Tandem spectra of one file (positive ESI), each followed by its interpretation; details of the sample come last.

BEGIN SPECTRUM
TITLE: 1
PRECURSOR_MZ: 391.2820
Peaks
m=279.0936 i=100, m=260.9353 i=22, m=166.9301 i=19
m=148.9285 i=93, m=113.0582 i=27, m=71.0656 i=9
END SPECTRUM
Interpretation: Tentative composition C24H39O4+. This scan alone may not settle the call. Much of the strong signal is not assigned to this ion. Observed at 0.1 min.

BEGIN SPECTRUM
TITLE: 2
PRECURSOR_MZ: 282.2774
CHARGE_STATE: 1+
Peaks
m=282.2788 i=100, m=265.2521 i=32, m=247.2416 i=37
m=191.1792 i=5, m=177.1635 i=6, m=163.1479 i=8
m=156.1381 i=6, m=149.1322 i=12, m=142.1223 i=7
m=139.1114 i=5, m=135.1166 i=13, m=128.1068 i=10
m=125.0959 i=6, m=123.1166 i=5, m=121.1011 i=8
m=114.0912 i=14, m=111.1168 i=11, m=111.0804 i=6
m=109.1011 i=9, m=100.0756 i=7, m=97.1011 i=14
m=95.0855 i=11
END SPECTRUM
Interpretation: Fragments: 265.2521 C18H33O+, 247.2416 C18H31+. Tentatively the lipid FA 18:1 amide (C18H35NO, [M+H]+). Confidence 0.53. Observed at 0.1 min.

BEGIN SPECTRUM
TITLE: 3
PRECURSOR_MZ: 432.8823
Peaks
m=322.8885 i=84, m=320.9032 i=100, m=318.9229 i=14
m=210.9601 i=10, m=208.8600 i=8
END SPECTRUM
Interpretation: Reads as inorganic or metal-containing ion. This scan alone may not settle the call. Confidence 0.77. Observed at 0.2 min.

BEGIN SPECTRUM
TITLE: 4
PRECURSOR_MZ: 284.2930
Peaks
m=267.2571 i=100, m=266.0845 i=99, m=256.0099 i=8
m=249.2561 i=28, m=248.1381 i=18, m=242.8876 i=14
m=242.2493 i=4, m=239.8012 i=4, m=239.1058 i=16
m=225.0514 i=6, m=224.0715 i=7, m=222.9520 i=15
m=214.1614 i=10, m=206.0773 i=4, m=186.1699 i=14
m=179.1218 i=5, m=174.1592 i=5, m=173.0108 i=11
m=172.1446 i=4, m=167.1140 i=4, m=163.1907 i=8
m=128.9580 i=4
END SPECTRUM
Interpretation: Tentative composition C18H38NO+. Observed at 0.2 min.

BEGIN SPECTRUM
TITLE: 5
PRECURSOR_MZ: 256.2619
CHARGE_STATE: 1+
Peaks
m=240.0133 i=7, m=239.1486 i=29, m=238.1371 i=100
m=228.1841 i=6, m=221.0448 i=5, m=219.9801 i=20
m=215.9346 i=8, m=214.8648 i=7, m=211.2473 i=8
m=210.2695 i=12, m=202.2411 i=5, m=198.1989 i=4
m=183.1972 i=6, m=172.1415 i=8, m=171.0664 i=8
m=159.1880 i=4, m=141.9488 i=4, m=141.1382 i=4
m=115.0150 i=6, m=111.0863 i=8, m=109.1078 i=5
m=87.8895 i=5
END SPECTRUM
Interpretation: Tentative composition C16H34NO+. This scan alone may not settle the call. Much of the strong signal is not assigned to this ion. Observed at 0.2 min.

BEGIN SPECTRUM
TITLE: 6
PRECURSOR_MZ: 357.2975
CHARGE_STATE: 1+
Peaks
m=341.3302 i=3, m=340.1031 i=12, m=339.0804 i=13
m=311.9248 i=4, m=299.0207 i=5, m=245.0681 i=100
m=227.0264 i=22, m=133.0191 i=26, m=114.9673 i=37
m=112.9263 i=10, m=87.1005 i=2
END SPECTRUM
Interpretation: Tentative composition C21H41O4+. This scan alone may not settle the call. Much of the strong signal is not assigned to this ion. Observed at 0.3 min.

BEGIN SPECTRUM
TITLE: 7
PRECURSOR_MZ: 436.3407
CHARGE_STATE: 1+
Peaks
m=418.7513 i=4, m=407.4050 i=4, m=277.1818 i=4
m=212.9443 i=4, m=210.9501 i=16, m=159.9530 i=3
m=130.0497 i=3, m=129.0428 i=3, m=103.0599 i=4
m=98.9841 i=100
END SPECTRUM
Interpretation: Tentative composition C26H46NO4+. This scan alone may not settle the call. Much of the strong signal is not assigned to this ion. Observed at 0.3 min.

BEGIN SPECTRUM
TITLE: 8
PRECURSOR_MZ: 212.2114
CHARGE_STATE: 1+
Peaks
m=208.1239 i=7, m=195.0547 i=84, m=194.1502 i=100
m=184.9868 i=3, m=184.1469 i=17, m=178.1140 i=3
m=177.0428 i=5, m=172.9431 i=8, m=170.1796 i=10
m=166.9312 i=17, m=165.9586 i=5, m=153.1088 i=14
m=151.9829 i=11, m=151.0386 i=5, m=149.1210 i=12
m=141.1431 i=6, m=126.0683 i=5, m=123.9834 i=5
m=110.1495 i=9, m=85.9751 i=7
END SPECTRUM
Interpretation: Tentative composition C12H26N3+. This scan alone may not settle the call. Much of the strong signal is not assigned to this ion. Observed at 0.4 min.

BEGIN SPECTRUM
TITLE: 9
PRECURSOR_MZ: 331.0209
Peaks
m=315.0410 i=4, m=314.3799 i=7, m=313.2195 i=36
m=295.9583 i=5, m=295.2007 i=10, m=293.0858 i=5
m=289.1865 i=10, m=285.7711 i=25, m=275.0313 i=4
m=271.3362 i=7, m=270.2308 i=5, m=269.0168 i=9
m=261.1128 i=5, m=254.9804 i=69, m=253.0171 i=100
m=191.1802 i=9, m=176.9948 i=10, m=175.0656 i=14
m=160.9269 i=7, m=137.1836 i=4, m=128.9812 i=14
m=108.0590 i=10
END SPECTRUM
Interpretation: Reads as inorganic or metal-containing ion. This scan alone may not settle the call. Confidence 0.78. Observed at 0.4 min.

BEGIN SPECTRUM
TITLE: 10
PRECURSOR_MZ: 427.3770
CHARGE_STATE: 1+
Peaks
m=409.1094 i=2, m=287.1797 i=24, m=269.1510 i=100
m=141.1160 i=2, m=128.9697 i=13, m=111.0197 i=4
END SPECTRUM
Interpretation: The ion is C26H51O4+. This scan alone may not settle the call. Much of the strong signal is not assigned to this ion. Observed at 0.5 min.

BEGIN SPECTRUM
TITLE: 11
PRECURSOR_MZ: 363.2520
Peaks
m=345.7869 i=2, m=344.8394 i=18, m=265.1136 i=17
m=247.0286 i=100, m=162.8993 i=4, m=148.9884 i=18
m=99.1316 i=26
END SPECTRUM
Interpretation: Tentative composition C22H35O4+. This scan alone may not settle the call. Much of the strong signal is not assigned to this ion. Observed at 0.5 min.

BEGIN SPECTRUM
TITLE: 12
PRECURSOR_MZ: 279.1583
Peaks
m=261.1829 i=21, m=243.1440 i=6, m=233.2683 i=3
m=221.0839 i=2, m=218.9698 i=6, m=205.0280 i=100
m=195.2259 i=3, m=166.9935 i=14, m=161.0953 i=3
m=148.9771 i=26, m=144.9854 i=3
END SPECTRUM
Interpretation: The ion is C16H23O4+. This scan alone may not settle the call. Much of the strong signal is not assigned to this ion. Observed at 0.5 min.

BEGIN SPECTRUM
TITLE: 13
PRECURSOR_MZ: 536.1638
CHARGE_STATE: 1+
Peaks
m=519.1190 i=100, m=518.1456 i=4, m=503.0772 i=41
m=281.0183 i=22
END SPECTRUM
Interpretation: Reads as siloxane background ion. This scan alone may not settle the call. Confidence 0.93. Observed at 0.5 min.

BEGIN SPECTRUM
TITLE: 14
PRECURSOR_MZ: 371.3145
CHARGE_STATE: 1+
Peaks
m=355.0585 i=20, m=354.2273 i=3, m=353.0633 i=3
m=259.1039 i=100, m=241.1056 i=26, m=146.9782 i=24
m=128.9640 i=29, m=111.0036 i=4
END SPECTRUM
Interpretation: The ion is C22H43O4+. This scan alone may not settle the call. Much of the strong signal is not assigned to this ion. Observed at 0.5 min.

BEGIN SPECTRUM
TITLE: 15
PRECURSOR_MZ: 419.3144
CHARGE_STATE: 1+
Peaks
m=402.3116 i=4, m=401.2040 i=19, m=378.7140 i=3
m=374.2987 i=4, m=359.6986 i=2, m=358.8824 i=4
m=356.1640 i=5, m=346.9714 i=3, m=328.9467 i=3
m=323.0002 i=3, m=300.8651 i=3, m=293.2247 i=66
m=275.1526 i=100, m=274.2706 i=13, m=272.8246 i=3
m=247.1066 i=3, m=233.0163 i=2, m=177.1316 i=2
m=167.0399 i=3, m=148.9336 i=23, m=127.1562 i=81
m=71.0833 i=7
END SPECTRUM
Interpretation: Tentative composition C26H43O4+. This scan alone may not settle the call. Much of the strong signal is not assigned to this ion. Observed at 0.6 min.

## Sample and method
Source: Mus musculus
MS platform: LTQ Orbitrap Velos
Preparation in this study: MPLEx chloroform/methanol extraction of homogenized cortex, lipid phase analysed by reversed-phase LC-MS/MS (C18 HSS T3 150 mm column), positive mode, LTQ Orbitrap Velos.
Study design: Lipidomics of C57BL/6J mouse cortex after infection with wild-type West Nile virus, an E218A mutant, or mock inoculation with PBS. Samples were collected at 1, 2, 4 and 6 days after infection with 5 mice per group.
Time: 4 days
Method: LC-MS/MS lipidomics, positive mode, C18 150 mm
Strain: C57BL/6J
Extract: MPLEx chloroform/methanol, lipid phase
Treatment: mock (PBS)
Material: brain cortex
Project: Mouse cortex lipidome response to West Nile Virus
Tags: omics, lipidomics, WNV
